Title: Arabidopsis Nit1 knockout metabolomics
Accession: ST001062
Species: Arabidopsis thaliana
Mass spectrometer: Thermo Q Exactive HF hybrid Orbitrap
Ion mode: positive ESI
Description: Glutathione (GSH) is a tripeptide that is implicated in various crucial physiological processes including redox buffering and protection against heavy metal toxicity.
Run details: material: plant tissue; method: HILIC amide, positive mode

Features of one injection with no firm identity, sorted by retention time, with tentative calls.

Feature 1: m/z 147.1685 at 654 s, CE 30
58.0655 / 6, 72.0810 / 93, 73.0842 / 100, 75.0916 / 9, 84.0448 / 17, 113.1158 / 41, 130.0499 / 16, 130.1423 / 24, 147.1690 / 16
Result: Ion formula C7H20N3+; adduct and structure open. The selected precursor is its M+1 isotope peak.

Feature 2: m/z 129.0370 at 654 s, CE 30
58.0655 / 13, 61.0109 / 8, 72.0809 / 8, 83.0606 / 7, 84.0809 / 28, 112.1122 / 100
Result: Small ions: 83.0606 C4H7N2+. The spectrum may be mixed.

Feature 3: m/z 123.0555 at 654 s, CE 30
80.0496 / 12 "C5H6N+ (HNCO lost)", 96.0446 / 4 "C5H6NO+ (HCN lost)", 106.0290 / 1 "C6H4NO+ (NH3 lost)", 123.0555 / 100 "C6H7N2O+ (precursor)"
Result: [M+H]+ of C6H6N2O, probably Nicotinamide, NC(=O)c1cccnc1. Class: Pyridines and derivatives.
Chance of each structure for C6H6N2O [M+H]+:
- 0.75 Nicotinamide, NC(=O)c1cccnc1
- 0.25 something else

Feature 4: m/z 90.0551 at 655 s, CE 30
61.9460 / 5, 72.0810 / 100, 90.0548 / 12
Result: Ion formula C3H8NO2+; adduct and structure open. This scan alone may not settle the call. Some main peaks are unassigned, so the spectrum may be mixed.

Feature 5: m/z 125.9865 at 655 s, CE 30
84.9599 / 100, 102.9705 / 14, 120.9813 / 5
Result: Probably not a sample metabolite as such: calcium adduct ion, CaC3H4NO2+.

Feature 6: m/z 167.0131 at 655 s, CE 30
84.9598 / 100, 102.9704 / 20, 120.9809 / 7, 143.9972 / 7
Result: Likely inorganic or metal-containing ion.

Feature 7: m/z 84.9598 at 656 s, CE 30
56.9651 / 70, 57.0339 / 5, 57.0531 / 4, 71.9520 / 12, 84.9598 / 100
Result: Likely inorganic or metal-containing ion.

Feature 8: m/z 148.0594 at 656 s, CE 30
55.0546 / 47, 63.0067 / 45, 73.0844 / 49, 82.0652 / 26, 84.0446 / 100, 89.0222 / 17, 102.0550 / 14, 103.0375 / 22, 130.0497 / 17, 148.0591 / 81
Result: Mass differences fit H2O to 130.0497, CH3NO to 103.0375, CH2O2 to 102.0550. Small ions: 130.0497 C5H8NO3+, 102.0550 C4H8NO2+, 84.0446 C4H6NO+, 82.0652 C5H8N+. Commonly read as 84.0446 (glutamate or glutamine fragment), though other structures fit.
